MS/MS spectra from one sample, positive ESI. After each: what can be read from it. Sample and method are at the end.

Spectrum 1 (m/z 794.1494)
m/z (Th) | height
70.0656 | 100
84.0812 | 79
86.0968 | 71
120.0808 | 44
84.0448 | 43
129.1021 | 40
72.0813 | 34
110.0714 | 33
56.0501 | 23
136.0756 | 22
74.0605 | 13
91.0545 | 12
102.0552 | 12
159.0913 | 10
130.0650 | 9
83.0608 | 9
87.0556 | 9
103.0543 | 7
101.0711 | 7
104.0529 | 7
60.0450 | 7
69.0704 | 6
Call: By mass alone: 159.0913 C10H11N2+, 130.0650 C9H8N+, 120.0808 C8H10N+, 103.0543 C8H7+, 102.0552 C4H8NO2+, 101.0711 C4H9N2O+, 91.0545 C7H7+, 87.0556 C3H7N2O+, 86.0968 C5H12N+, 84.0812 C5H10N+, 84.0448 C4H6NO+, 83.0608 C4H7N2+, 74.0605 C3H8NO+, 72.0813 C4H10N+, 70.0656 C4H8N+, 69.0704 C5H9+, 60.0450 C2H6NO+, 56.0501 C3H6N+. Formula: undetermined. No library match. Elutes at 2.5 min.

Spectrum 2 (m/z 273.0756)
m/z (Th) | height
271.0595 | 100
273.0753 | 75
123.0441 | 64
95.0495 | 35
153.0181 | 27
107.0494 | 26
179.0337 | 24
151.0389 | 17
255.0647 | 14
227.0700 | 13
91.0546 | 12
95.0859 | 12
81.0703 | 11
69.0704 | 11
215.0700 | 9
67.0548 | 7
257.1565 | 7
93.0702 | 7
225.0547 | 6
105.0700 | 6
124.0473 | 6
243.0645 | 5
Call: Likely formula C15H12O5 ([M+H]+, ion C15H13O5+). Class: Isoflavonoids. (p = 0.98). Elutes at 2.6 min.
Peak formulas, by exact mass: 67.0548 C5H7+; 91.0546 C7H7+; 93.0702 C7H9+; 95.0495 C6H7O+; 105.0700 C8H9+; 107.0494 C7H7O+; 123.0441 C7H7O2+; 151.0389 C8H7O3+; 153.0181 C7H5O4+; 179.0337 C9H7O4+ loss of C6H6O; 215.0700 C13H11O3+ loss of C2H2O2; 225.0547 C14H9O3+ loss of CH4O2; 227.0700 C14H11O3+ loss of CH2O2; 243.0645 C14H11O4+ loss of CH2O; 255.0647 C15H11O4+ loss of H2O; 273.0753 C15H13O5+ (precursor)
Candidates for C15H12O5 [M+H]+, with the chance of each: 13% BIDD:ER0071, O=C1c2c(O)cc(O)cc2OCC1c1ccc(O)cc1; 10% 6-Hydroxydihydrodaidzein, O=C1c2cc(O)c(O)cc2OCC1c1ccc(O)cc1; 4% 8-Hydroxydihydrodaidzein, O=C1c2ccc(O)c(O)c2OCC1c1ccc(O)cc1; 4% O=C1c2ccc(O)c(O)c2OC1Cc1ccc(O)cc1; 69% none of these

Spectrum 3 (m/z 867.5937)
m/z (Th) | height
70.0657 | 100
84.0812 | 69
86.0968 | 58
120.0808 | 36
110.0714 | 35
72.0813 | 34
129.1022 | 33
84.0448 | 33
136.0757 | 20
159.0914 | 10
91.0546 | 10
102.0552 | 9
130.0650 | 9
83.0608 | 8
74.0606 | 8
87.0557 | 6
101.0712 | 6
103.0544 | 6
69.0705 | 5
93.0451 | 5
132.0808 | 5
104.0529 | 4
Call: By mass alone: 159.0914 C10H11N2+, 130.0650 C9H8N+, 120.0808 C8H10N+, 103.0544 C8H7+, 102.0552 C4H8NO2+, 101.0712 C4H9N2O+, 91.0546 C7H7+, 87.0557 C3H7N2O+, 86.0968 C5H12N+, 84.0812 C5H10N+, 84.0448 C4H6NO+, 83.0608 C4H7N2+, 74.0606 C3H8NO+, 72.0813 C4H10N+, 70.0657 C4H8N+, 69.0705 C5H9+. Formula: undetermined. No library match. Elutes at 2.6 min.

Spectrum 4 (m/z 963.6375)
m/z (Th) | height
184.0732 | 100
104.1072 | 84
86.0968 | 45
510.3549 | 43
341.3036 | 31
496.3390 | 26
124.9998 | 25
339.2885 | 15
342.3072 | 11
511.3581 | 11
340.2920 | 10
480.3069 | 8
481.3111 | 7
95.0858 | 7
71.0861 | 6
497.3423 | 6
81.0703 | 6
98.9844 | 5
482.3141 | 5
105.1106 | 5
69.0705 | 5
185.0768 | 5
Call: Tentative composition C46H97N2O14P2+. This scan alone may not settle the call. (p = 0.84). Elutes at 3.0 min.
Peak formulas, by exact mass: 69.0705 C5H9+; 71.0861 C5H11+; 81.0703 C6H9+; 86.0968 C5H12N+; 95.0858 C7H11+; 98.9844 H4O4P+; 104.1072 C5H14NO+; 124.9998 C2H6O4P+; 184.0732 C5H15NO4P+; 339.2885 C21H39O3+; 341.3036 C21H41O3+; 496.3390 C24H51NO7P+; 510.3549 C25H53NO7P+

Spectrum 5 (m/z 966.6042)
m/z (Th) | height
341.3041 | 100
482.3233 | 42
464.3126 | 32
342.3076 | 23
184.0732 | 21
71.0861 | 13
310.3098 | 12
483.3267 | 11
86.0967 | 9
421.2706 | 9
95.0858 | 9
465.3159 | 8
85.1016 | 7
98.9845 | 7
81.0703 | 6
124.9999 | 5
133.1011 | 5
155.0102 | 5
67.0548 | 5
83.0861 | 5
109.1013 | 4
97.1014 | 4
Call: By mass alone: 133.1011 C10H13+, 95.0858 C7H11+, 86.0967 C5H12N+, 85.1016 C6H13+, 81.0703 C6H9+, 71.0861 C5H11+. Formula: undetermined. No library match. Elutes at 3.2 min.

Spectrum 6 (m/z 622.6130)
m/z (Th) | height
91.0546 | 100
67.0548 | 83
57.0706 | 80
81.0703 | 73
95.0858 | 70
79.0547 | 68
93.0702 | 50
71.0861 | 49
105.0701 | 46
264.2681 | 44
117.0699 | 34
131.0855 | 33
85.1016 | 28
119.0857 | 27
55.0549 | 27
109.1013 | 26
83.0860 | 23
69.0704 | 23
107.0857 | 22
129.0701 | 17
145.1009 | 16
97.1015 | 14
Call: Likely formula C40H79NO3 ([M+H]+, ion C40H80NO3+). (p = 0.89). Elutes at 4.6 min.
Peak formulas, by exact mass: 55.0549 C4H7+; 57.0706 C4H9+; 67.0548 C5H7+; 69.0704 C5H9+; 71.0861 C5H11+; 79.0547 C6H7+; 81.0703 C6H9+; 83.0860 C6H11+; 85.1016 C6H13+; 91.0546 C7H7+; 93.0702 C7H9+; 95.0858 C7H11+; 97.1015 C7H13+; 105.0701 C8H9+; 107.0857 C8H11+; 109.1013 C8H13+; 117.0699 C9H9+; 119.0857 C9H11+; 129.0701 C10H9+; 131.0855 C10H11+; 145.1009 C11H13+; 264.2681 C18H34N+

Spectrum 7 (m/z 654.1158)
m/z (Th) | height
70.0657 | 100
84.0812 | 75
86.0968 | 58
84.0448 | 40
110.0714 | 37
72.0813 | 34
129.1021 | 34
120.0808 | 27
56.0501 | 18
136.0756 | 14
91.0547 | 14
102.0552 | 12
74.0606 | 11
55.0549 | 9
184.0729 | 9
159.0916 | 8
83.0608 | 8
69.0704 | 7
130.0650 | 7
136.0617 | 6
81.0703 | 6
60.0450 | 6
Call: By mass alone: 159.0916 C10H11N2+, 130.0650 C9H8N+, 120.0808 C8H10N+, 102.0552 C4H8NO2+, 91.0547 C7H7+, 86.0968 C5H12N+, 84.0812 C5H10N+, 84.0448 C4H6NO+, 83.0608 C4H7N2+, 81.0703 C6H9+, 74.0606 C3H8NO+, 72.0813 C4H10N+, 70.0657 C4H8N+, 69.0704 C5H9+, 60.0450 C2H6NO+, 56.0501 C3H6N+, 55.0549 C4H7+. Formula: undetermined. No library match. Elutes at 5.9 min.

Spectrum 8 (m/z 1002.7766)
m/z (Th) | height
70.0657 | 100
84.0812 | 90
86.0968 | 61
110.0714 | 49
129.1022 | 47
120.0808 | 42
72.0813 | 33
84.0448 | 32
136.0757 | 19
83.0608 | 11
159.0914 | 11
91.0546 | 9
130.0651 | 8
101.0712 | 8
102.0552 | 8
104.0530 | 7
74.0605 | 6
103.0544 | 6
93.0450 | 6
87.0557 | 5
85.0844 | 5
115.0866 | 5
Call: By mass alone: 159.0914 C10H11N2+, 130.0651 C9H8N+, 120.0808 C8H10N+, 115.0866 C5H11N2O+, 103.0544 C8H7+, 102.0552 C4H8NO2+, 101.0712 C4H9N2O+, 93.0450 C5H5N2+, 91.0546 C7H7+, 87.0557 C3H7N2O+, 86.0968 C5H12N+, 84.0812 C5H10N+, 84.0448 C4H6NO+, 83.0608 C4H7N2+, 74.0605 C3H8NO+, 72.0813 C4H10N+, 70.0657 C4H8N+. Formula: undetermined. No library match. Elutes at 5.9 min.

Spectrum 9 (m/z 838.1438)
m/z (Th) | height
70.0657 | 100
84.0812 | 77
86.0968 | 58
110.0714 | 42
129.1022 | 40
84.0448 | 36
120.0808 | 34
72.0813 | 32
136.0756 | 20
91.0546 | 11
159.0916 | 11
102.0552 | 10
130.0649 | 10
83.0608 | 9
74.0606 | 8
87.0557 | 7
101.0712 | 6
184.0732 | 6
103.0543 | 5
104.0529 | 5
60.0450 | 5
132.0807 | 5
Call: By mass alone: 159.0916 C10H11N2+, 130.0649 C9H8N+, 120.0808 C8H10N+, 103.0543 C8H7+, 102.0552 C4H8NO2+, 101.0712 C4H9N2O+, 91.0546 C7H7+, 87.0557 C3H7N2O+, 86.0968 C5H12N+, 84.0812 C5H10N+, 84.0448 C4H6NO+, 83.0608 C4H7N2+, 74.0606 C3H8NO+, 72.0813 C4H10N+, 70.0657 C4H8N+. Formula: undetermined. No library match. Elutes at 5.9 min.

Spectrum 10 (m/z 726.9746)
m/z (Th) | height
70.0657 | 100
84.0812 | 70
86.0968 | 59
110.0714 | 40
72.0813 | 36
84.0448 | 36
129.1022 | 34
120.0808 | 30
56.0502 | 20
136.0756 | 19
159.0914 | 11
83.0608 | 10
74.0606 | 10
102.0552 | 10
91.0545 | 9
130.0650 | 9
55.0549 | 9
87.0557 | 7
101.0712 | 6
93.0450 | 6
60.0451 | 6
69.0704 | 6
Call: By mass alone: 159.0914 C10H11N2+, 130.0650 C9H8N+, 120.0808 C8H10N+, 102.0552 C4H8NO2+, 101.0712 C4H9N2O+, 93.0450 C5H5N2+, 91.0545 C7H7+, 87.0557 C3H7N2O+, 86.0968 C5H12N+, 84.0812 C5H10N+, 84.0448 C4H6NO+, 83.0608 C4H7N2+, 74.0606 C3H8NO+, 72.0813 C4H10N+, 70.0657 C4H8N+, 69.0704 C5H9+, 60.0451 C2H6NO+, 56.0502 C3H6N+, 55.0549 C4H7+. Formula: undetermined. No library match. Elutes at 6.0 min.

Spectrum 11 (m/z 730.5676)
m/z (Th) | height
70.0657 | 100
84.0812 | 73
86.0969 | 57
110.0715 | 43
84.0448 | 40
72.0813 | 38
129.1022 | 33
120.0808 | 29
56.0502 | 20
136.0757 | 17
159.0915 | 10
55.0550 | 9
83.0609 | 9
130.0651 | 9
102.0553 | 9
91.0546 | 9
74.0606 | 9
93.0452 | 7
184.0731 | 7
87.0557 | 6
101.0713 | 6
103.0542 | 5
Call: By mass alone: 159.0915 C10H11N2+, 130.0651 C9H8N+, 120.0808 C8H10N+, 103.0542 C8H7+, 102.0553 C4H8NO2+, 101.0713 C4H9N2O+, 93.0452 C5H5N2+, 91.0546 C7H7+, 87.0557 C3H7N2O+, 86.0969 C5H12N+, 84.0812 C5H10N+, 84.0448 C4H6NO+, 83.0609 C4H7N2+, 74.0606 C3H8NO+, 72.0813 C4H10N+, 70.0657 C4H8N+, 56.0502 C3H6N+, 55.0550 C4H7+. Formula: undetermined. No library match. Elutes at 6.0 min.

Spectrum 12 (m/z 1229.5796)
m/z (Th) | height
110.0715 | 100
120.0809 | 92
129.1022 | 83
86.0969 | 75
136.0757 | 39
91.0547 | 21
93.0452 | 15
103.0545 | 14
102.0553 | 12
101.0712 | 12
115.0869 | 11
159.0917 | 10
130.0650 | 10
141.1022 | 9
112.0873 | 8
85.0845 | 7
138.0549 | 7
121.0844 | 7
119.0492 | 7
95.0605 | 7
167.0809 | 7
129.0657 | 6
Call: By mass alone: 159.0917 C10H11N2+, 130.0650 C9H8N+, 129.0657 C5H9N2O2+, 120.0809 C8H10N+, 115.0869 C5H11N2O+, 103.0545 C8H7+, 102.0553 C4H8NO2+, 101.0712 C4H9N2O+, 95.0605 C5H7N2+, 93.0452 C5H5N2+, 91.0547 C7H7+, 86.0969 C5H12N+. Formula: undetermined. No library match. Elutes at 6.0 min.

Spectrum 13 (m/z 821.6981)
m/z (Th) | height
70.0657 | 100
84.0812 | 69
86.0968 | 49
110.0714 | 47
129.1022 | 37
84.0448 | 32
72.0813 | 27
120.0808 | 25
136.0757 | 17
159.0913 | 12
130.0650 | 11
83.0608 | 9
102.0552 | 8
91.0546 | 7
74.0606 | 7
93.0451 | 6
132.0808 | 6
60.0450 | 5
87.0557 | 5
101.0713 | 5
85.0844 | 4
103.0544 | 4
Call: By mass alone: 159.0913 C10H11N2+, 132.0808 C9H10N+, 130.0650 C9H8N+, 120.0808 C8H10N+, 102.0552 C4H8NO2+, 93.0451 C5H5N2+, 91.0546 C7H7+, 86.0968 C5H12N+, 84.0812 C5H10N+, 84.0448 C4H6NO+, 83.0608 C4H7N2+, 74.0606 C3H8NO+, 72.0813 C4H10N+, 70.0657 C4H8N+, 60.0450 C2H6NO+. Formula: undetermined. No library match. Elutes at 6.0 min.

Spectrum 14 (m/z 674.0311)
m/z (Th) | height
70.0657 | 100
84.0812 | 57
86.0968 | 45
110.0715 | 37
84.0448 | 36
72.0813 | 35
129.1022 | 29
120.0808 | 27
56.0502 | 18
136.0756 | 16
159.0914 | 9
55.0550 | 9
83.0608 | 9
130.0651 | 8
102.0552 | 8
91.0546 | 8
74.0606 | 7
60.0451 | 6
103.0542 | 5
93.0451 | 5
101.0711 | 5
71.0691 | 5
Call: By mass alone: 159.0914 C10H11N2+, 130.0651 C9H8N+, 120.0808 C8H10N+, 103.0542 C8H7+, 102.0552 C4H8NO2+, 101.0711 C4H9N2O+, 93.0451 C5H5N2+, 91.0546 C7H7+, 86.0968 C5H12N+, 84.0812 C5H10N+, 84.0448 C4H6NO+, 83.0608 C4H7N2+, 74.0606 C3H8NO+, 72.0813 C4H10N+, 70.0657 C4H8N+, 60.0451 C2H6NO+, 56.0502 C3H6N+, 55.0550 C4H7+. Formula: undetermined. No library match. Elutes at 6.0 min.

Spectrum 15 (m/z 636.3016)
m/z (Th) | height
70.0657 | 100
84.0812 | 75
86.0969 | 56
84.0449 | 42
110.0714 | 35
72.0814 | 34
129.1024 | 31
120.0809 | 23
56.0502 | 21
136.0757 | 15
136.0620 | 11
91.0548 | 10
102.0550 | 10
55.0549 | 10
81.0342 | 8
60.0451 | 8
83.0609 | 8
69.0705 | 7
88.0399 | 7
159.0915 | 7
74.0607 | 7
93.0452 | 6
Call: By mass alone: 159.0915 C10H11N2+, 120.0809 C8H10N+, 102.0550 C4H8NO2+, 93.0452 C5H5N2+, 91.0548 C7H7+, 88.0399 C3H6NO2+, 86.0969 C5H12N+, 84.0812 C5H10N+, 84.0449 C4H6NO+, 83.0609 C4H7N2+, 81.0342 C5H5O+, 74.0607 C3H8NO+, 72.0814 C4H10N+, 70.0657 C4H8N+, 69.0705 C5H9+, 60.0451 C2H6NO+, 56.0502 C3H6N+, 55.0549 C4H7+. Formula: undetermined. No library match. Elutes at 6.0 min.

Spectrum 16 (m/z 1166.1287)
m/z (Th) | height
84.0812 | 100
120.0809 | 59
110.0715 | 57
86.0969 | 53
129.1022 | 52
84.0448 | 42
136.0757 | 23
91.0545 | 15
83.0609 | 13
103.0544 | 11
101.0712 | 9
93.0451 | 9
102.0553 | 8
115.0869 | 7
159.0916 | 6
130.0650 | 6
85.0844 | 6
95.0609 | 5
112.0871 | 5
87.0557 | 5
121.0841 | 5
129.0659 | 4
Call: By mass alone: 159.0916 C10H11N2+, 130.0650 C9H8N+, 120.0809 C8H10N+, 115.0869 C5H11N2O+, 103.0544 C8H7+, 102.0553 C4H8NO2+, 101.0712 C4H9N2O+, 95.0609 C5H7N2+, 93.0451 C5H5N2+, 91.0545 C7H7+, 86.0969 C5H12N+, 84.0812 C5H10N+, 84.0448 C4H6NO+, 83.0609 C4H7N2+. Formula: undetermined. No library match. Elutes at 6.0 min.

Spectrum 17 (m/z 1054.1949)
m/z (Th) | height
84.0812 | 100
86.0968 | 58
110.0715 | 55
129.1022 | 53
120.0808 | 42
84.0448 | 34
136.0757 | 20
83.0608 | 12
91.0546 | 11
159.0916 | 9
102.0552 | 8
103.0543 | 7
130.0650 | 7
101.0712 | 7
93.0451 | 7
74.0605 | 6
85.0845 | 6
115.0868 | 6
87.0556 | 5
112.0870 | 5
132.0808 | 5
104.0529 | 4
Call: By mass alone: 159.0916 C10H11N2+, 130.0650 C9H8N+, 120.0808 C8H10N+, 115.0868 C5H11N2O+, 103.0543 C8H7+, 102.0552 C4H8NO2+, 101.0712 C4H9N2O+, 93.0451 C5H5N2+, 91.0546 C7H7+, 86.0968 C5H12N+, 84.0812 C5H10N+, 84.0448 C4H6NO+, 83.0608 C4H7N2+, 74.0605 C3H8NO+. Formula: undetermined. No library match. Elutes at 6.0 min.

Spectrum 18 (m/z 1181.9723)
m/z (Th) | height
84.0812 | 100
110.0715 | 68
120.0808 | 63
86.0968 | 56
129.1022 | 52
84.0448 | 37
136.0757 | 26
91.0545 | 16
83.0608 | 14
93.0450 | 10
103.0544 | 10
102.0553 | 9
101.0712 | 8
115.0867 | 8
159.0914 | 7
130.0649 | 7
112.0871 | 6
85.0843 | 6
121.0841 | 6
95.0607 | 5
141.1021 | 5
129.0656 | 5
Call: By mass alone: 159.0914 C10H11N2+, 130.0649 C9H8N+, 120.0808 C8H10N+, 115.0867 C5H11N2O+, 103.0544 C8H7+, 102.0553 C4H8NO2+, 101.0712 C4H9N2O+, 95.0607 C5H7N2+, 93.0450 C5H5N2+, 91.0545 C7H7+, 86.0968 C5H12N+, 84.0812 C5H10N+, 84.0448 C4H6NO+, 83.0608 C4H7N2+. Formula: undetermined. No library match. Elutes at 6.0 min.

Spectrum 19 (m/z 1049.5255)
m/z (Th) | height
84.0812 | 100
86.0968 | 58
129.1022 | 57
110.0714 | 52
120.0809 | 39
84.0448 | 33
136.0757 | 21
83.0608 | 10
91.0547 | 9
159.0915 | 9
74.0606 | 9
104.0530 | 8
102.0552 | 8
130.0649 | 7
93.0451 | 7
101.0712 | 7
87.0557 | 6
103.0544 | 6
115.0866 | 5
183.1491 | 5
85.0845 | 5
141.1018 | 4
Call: By mass alone: 159.0915 C10H11N2+, 130.0649 C9H8N+, 120.0809 C8H10N+, 115.0866 C5H11N2O+, 103.0544 C8H7+, 102.0552 C4H8NO2+, 101.0712 C4H9N2O+, 93.0451 C5H5N2+, 91.0547 C7H7+, 87.0557 C3H7N2O+, 86.0968 C5H12N+, 84.0812 C5H10N+, 84.0448 C4H6NO+, 83.0608 C4H7N2+, 74.0606 C3H8NO+. Formula: undetermined. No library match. Elutes at 6.0 min.

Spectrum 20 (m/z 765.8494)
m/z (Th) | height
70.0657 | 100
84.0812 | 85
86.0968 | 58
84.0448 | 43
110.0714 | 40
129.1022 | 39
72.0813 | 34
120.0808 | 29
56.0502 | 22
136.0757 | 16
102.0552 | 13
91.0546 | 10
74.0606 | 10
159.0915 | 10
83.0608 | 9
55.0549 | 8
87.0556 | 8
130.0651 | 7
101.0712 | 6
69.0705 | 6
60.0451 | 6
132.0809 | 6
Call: By mass alone: 159.0915 C10H11N2+, 132.0809 C9H10N+, 130.0651 C9H8N+, 120.0808 C8H10N+, 102.0552 C4H8NO2+, 101.0712 C4H9N2O+, 91.0546 C7H7+, 87.0556 C3H7N2O+, 86.0968 C5H12N+, 84.0812 C5H10N+, 84.0448 C4H6NO+, 83.0608 C4H7N2+, 74.0606 C3H8NO+, 72.0813 C4H10N+, 70.0657 C4H8N+, 69.0705 C5H9+, 60.0451 C2H6NO+, 56.0502 C3H6N+, 55.0549 C4H7+. Formula: undetermined. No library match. Elutes at 6.0 min.

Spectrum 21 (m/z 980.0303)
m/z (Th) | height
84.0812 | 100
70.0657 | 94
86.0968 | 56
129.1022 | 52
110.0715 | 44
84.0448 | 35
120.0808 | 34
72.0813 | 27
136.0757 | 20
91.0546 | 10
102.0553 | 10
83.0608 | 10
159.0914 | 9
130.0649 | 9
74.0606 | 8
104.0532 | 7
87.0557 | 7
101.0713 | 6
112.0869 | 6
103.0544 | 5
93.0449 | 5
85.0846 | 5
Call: By mass alone: 159.0914 C10H11N2+, 130.0649 C9H8N+, 120.0808 C8H10N+, 112.0869 C5H10N3+, 103.0544 C8H7+, 102.0553 C4H8NO2+, 101.0713 C4H9N2O+, 93.0449 C5H5N2+, 91.0546 C7H7+, 87.0557 C3H7N2O+, 86.0968 C5H12N+, 84.0812 C5H10N+, 84.0448 C4H6NO+, 83.0608 C4H7N2+, 74.0606 C3H8NO+, 72.0813 C4H10N+, 70.0657 C4H8N+. Formula: undetermined. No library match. Elutes at 6.1 min.

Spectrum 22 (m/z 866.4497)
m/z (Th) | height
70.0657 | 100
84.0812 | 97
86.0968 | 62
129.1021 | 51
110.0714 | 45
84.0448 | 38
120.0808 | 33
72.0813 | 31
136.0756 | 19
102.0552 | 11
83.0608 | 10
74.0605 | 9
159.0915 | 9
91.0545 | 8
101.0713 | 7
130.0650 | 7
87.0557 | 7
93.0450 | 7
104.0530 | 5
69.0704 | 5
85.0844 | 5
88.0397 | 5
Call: By mass alone: 159.0915 C10H11N2+, 130.0650 C9H8N+, 120.0808 C8H10N+, 102.0552 C4H8NO2+, 101.0713 C4H9N2O+, 93.0450 C5H5N2+, 91.0545 C7H7+, 87.0557 C3H7N2O+, 86.0968 C5H12N+, 84.0812 C5H10N+, 84.0448 C4H6NO+, 83.0608 C4H7N2+, 74.0605 C3H8NO+, 72.0813 C4H10N+, 70.0657 C4H8N+, 69.0704 C5H9+. Formula: undetermined. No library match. Elutes at 6.1 min.

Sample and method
Organism or sample type: Mus musculus
Acquired on: Q Exactive Plus
Study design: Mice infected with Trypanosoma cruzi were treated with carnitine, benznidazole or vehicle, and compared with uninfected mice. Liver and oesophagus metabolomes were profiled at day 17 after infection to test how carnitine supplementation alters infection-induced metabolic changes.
Strain: C3H/HeJ
Time: 17 days after infection
Treatment: infected, vehicle (water)
Material: liver
Method: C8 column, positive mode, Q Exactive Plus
Health: acute Chagas disease
Title: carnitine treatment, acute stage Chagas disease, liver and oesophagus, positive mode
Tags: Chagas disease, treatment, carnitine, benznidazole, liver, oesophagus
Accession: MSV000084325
